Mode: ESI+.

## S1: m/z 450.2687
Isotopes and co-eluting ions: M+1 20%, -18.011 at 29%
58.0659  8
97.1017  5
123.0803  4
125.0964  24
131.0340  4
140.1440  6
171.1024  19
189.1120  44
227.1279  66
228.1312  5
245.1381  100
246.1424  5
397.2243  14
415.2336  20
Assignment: Ion formula C21H40NO9+; adduct and structure open. Class: Glycerolipids. Eluted at 785 s. Collision energy 30.
Fragment ions: 97.1017 C7H13+ | 125.0964 C8H13O+ | 131.0340 C5H7O4+ | 171.1024 C9H15O3+ | 189.1120 C9H17O4+ | 227.1279 C12H19O4+ | 397.2243 C21H33O7+ (loss of 2 H2O + NH3) | 415.2336 C21H35O8+ (loss of H2O + NH3)

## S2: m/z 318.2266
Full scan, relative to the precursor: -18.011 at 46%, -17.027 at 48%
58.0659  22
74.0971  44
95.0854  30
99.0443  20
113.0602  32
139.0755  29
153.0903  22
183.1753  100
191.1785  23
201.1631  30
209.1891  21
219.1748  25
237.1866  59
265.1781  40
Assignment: Best ion formula, uncertain: C16H32NO5+. Eluted at 786 s. Collision energy 30.
Fragment ions: 95.0854 C7H11+ | 99.0443 C5H7O2+ | 113.0602 C6H9O2+ | 139.0755 C8H11O2+ | 183.1753 C12H23O+ | 219.1748 C15H23O+ (loss of CH9NO4) | 237.1866 C15H25O2+ (loss of CH7NO3)

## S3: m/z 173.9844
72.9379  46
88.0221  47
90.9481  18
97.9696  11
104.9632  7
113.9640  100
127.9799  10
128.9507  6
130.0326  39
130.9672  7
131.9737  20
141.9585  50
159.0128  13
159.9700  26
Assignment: Reads as inorganic or metal-containing ion. Eluted at 786 s. Collision energy 30.

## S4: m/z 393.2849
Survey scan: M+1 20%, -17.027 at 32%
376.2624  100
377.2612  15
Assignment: Best ion formula, uncertain: C21H37N4O3+. Eluted at 787 s. Collision energy 30.

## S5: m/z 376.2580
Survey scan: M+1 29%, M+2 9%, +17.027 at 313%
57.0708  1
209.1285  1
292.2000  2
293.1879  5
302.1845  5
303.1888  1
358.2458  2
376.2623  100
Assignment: Best ion formula, uncertain: C21H34N3O3+. The call may need more than this one scan. Eluted at 787 s. Collision energy 30.

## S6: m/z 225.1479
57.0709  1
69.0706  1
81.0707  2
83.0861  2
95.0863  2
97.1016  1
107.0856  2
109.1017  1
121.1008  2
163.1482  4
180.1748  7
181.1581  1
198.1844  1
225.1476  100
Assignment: Precursor loses CO2 to 181.1581. Fragments with one fitting formula: 163.1482 C12H19+, 109.1017 C8H13+, 107.0856 C8H11+, 97.1016 C7H13+, 95.0863 C7H11+, 83.0861 C6H11+, 81.0707 C6H9+, 69.0706 C5H9+. No formula scored well. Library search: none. Eluted at 787 s. Collision energy 30.

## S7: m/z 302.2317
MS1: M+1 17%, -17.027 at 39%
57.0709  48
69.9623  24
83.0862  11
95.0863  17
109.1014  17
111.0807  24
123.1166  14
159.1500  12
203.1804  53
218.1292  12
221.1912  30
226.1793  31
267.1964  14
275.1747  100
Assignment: Ion formula C16H32NO4+; adduct and structure open. Eluted at 787 s. Collision energy 30.
Fragment ions: 57.0709 C4H9+ | 83.0862 C6H11+ | 95.0863 C7H11+ | 109.1014 C8H13+ | 111.0807 C7H11O+ | 123.1166 C9H15+ | 203.1804 C15H23+ (loss of CH9NO4) | 221.1912 C15H25O+ (loss of CH7NO3) | 267.1964 C16H27O3+ (loss of H2O + NH3)

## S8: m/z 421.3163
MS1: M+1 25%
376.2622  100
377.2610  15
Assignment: Best ion formula, uncertain: C23H41N4O3+. Eluted at 788 s. Collision energy 30.
Fragment ions: 376.2622 C21H34N3O3+ (loss of C2H7N)

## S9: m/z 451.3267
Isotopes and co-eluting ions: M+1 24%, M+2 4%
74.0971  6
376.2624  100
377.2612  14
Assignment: Fragments with one fitting formula: 74.0971 C4H12N+. Ranked ion formulas (unconfirmed): C24H43N4O4+ (score 0.52, explains 77%). Top candidate: [M+H]+ of C24H42N4O4. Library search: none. Eluted at 788 s. Collision energy 30.

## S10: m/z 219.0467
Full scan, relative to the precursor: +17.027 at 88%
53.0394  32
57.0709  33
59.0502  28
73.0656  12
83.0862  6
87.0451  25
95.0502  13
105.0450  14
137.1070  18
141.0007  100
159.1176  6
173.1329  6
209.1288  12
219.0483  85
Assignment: [M+H]+ of C12H10O2S, probably Diphenylsulfone, O=S(=O)(c1ccccc1)c1ccccc1. Class: Benzene and substituted derivatives. Eluted at 788 s. Collision energy 30.
Candidates for C12H10O2S [M+H]+, with the chance of each: 0.88 Diphenylsulfone, O=S(=O)(c1ccccc1)c1ccccc1 | 0.12 something else
Fragment ions: 53.0394 C4H5+ | 87.0451 C4H7O2+ | 95.0502 C6H7O+ | 141.0007 C6H5O2S+ (loss of C6H6) | 219.0483 C12H11O2S+ precursor

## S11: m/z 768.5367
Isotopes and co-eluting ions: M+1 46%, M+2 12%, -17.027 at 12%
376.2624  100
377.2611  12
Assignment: [2M+NH4]+ of C21H33N3O3, probably CC(C)(C)C(=O)Nc1cc(NC(=O)C(C)(C)C)cc(NC(=O)C(C)(C)C)c1. Another ion of the same compound would help confirm this. Eluted at 788 s. Collision energy 30.
Fragment ions: 377.2611 C25H33N2O+

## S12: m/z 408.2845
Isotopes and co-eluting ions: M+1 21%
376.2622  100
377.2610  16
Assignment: Ranked ion formulas (unconfirmed): C22H38N3O4+ (score 0.82, explains 71%). Top candidate: [M+H]+ of C22H37N3O4. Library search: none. Eluted at 788 s. Collision energy 30.

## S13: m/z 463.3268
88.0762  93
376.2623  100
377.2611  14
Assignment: Fragments with one fitting formula: 88.0762 C4H10NO+. Ranked ion formulas (unconfirmed): C25H43N4O4+ (score 0.51, explains 87%). Top candidate: [M+H]+ of C25H42N4O4. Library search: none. Eluted at 788 s. Collision energy 30.

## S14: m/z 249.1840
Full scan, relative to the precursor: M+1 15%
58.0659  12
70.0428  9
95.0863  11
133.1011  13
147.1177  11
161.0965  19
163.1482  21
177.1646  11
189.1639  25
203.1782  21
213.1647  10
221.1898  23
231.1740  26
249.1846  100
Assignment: Likely formula C16H24O2 ([M+H]+, ion C16H25O2+). Eluted at 789 s. Collision energy 30.
Fragment ions: 95.0863 C7H11+ | 133.1011 C10H13+ | 147.1177 C11H15+ | 161.0965 C11H13O+ (loss of C5H12O) | 163.1482 C12H19+ (loss of C4H6O2) | 177.1646 C13H21+ (loss of C3H4O2) | 189.1639 C14H21+ (loss of C2H4O2) | 213.1647 C16H21+ (loss of 2 H2O) | 221.1898 C15H25O+ (loss of CO) | 249.1846 C16H25O2+ precursor

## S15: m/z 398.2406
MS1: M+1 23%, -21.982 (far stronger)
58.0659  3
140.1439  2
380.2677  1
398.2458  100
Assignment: Best ion formula, uncertain: C23H32N3O3+. Eluted at 789 s. Collision energy 30.
Fragment ions: 58.0659 C3H8N+ | 140.1439 C9H18N+ | 398.2458 C23H32N3O3+ precursor

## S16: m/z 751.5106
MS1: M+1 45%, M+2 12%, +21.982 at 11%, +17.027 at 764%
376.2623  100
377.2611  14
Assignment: [2M+H]+ of C21H33N3O3, probably CC(C)(C)C(=O)Nc1cc(NC(=O)C(C)(C)C)cc(NC(=O)C(C)(C)C)c1. Another ion of the same compound would help confirm this. Eluted at 789 s. Collision energy 30.
Fragment ions: 377.2611 C25H33N2O+

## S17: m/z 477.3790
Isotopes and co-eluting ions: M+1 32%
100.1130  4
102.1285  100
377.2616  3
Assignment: Fragments with one fitting formula: 102.1285 C6H16N+. Ranked ion formulas (unconfirmed): C27H49N4O3+ (score 0.57, explains 64%). Top candidate: [M+H]+ of C27H48N4O3. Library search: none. Eluted at 789 s. Collision energy 30.

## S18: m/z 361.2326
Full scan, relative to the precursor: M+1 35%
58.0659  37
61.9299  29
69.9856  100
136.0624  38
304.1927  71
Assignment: Best ion formula, uncertain: C17H33N2O6+. Another ion of the same compound would help confirm this. Some main peaks are unassigned, so the spectrum may be mixed. Eluted at 790 s. Collision energy 30.

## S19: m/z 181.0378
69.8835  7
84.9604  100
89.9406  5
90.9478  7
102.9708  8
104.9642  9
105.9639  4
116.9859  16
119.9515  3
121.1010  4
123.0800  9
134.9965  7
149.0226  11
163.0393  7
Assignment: Reads as metal adduct ion. Eluted at 791 s. Collision energy 30.

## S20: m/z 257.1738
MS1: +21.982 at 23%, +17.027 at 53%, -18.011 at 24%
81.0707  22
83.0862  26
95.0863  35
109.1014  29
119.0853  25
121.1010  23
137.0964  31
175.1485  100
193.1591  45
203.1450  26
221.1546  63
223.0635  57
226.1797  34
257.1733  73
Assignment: Precursor loses 2 H2O to 221.1546, CH2O2 + H2O to 193.1591. Fragments with one fitting formula: 137.0964 C9H13O+, 121.1010 C9H13+, 109.1014 C8H13+, 95.0863 C7H11+, 83.0862 C6H11+, 81.0707 C6H9+. No formula scored well. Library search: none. Eluted at 792 s. Collision energy 30.

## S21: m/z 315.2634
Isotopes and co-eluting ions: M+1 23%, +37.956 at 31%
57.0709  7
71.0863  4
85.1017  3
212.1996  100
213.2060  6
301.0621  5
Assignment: Ion formula C17H35N2O3+; adduct and structure open. A better scan would help confirm this. Eluted at 793 s. Collision energy 30.

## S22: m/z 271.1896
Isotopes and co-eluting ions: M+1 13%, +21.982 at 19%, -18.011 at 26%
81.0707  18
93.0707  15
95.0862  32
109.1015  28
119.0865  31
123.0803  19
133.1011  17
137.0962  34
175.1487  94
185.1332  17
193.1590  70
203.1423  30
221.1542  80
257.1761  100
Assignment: Tentatively the lipid FA 14:2;O2 methyl ester (C15H26O4, [M+H]+). Eluted at 794 s. Collision energy 30.
Fragment ions: 81.0707 C6H9+ | 93.0707 C7H9+ | 95.0862 C7H11+ | 109.1015 C8H13+ | 119.0865 C9H11+ | 123.0803 C8H11O+ | 133.1011 C10H13+ | 137.0962 C9H13O+ | 175.1487 C13H19+ (loss of C2H8O4) | 185.1332 C14H17+ (loss of CH10O4) | 193.1590 C13H21O+ (loss of C2H6O3) | 221.1542 C14H21O2+ (loss of CH6O2) | 257.1761 C14H25O4+ (loss of CH2)

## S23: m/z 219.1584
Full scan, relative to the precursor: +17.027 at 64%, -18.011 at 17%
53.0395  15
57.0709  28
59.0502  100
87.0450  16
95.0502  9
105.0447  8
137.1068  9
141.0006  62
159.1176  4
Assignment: Best ion formula, uncertain: C11H23O4+. Another ion of the same compound would help confirm this. Eluted at 795 s. Collision energy 30.
Fragment ions: 53.0395 C4H5+ | 57.0709 C4H9+ | 59.0502 C3H7O+ | 87.0450 C4H7O2+ | 95.0502 C6H7O+

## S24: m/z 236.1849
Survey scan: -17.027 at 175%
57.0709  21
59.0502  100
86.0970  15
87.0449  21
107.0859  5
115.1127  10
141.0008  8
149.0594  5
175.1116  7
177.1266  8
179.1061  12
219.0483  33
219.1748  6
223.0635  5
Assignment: Likely formula C11H22O4 ([M+NH4]+, ion C11H26NO4+). Eluted at 795 s. Collision energy 30.
Fragment ions: 57.0709 C4H9+ | 59.0502 C3H7O+ | 87.0449 C4H7O2+ | 107.0859 C8H11+ | 115.1127 C7H15O+

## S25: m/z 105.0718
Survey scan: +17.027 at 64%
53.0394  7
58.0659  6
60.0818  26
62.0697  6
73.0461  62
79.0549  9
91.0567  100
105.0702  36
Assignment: Precursor loses CH4O to 73.0461. Fragments with one fitting formula: 79.0549 C6H7+. No formula scored well. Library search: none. Eluted at 796 s. Collision energy 30.

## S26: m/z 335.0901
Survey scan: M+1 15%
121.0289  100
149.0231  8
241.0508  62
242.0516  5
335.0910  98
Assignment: Likely formula C20H14O5 ([M+H]+, ion C20H15O5+). Eluted at 796 s. Collision energy 30.
Candidates for C20H14O5 [M+H]+, with the chance of each: 0.34 O=C(c1ccc(O)cc1)c1ccc(O)c(C(=O)c2ccc(O)cc2)c1 | 0.05 7-hydroxy-3,3-bis(4-hydroxyphenyl)-2-benzofuran-1-one, O=C1OC(c2ccc(O)cc2)(c2ccc(O)cc2)c2cccc(O)c21 | 0.05 4-hydroxy-3,3-bis(4-hydroxyphenyl)-2-benzofuran-1-one, O=C1OC(c2ccc(O)cc2)(c2ccc(O)cc2)c2c(O)cccc21 | 0.04 O=C(c1ccc(O)cc1)c1cc(O)cc(C(=O)c2ccc(O)cc2)c1 | 0.52 something else
Fragment ions: 121.0289 C7H5O2+ | 149.0231 C8H5O3+ | 241.0508 C14H9O4+ (loss of C6H6O) | 335.0910 C20H15O5+ precursor

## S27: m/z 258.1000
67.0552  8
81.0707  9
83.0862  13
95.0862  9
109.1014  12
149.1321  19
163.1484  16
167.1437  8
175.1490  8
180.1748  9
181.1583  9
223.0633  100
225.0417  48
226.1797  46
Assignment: Reads as siloxane background ion. Eluted at 796 s. Collision energy 30.

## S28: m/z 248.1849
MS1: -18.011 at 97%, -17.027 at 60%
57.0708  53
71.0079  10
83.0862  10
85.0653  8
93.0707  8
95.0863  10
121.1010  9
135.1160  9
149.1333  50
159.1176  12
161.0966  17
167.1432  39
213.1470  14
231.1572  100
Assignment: Ion formula C12H26NO4+; adduct and structure open. Class: Fatty Acyls. Eluted at 797 s. Collision energy 30.
Fragment ions: 57.0708 C4H9+ | 83.0862 C6H11+ | 85.0653 C5H9O+ | 93.0707 C7H9+ | 95.0863 C7H11+ | 121.1010 C9H13+ | 149.1333 C11H17+ (loss of CH9NO4) | 159.1176 C12H15+ (loss of H11NO4) | 167.1432 C11H19O+ (loss of CH7NO3)

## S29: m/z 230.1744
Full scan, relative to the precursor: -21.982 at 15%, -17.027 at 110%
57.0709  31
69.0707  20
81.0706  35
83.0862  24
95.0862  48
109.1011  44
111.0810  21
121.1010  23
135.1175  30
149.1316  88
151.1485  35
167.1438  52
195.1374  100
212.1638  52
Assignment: Likely formula C12H20O3 ([M+NH4]+, ion C12H24NO3+). Eluted at 797 s. Collision energy 30.
Fragment ions: 57.0709 C4H9+ | 69.0707 C5H9+ | 81.0706 C6H9+ | 83.0862 C6H11+ | 95.0862 C7H11+ | 109.1011 C8H13+ | 111.0810 C7H11O+ | 121.1010 C9H13+ | 135.1175 C10H15+ (loss of C2H9NO3) | 151.1485 C11H19+ (loss of CH5NO3) | 167.1438 C11H19O+ (loss of CH5NO2)

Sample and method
Source: Homo sapiens
Mass spectrometer: Agilent 6545 QTOF
Extract: 80% methanol
Material: breast cancer cells
Strain: MDA-MB-231
Genotype: control (empty vector)
Sample: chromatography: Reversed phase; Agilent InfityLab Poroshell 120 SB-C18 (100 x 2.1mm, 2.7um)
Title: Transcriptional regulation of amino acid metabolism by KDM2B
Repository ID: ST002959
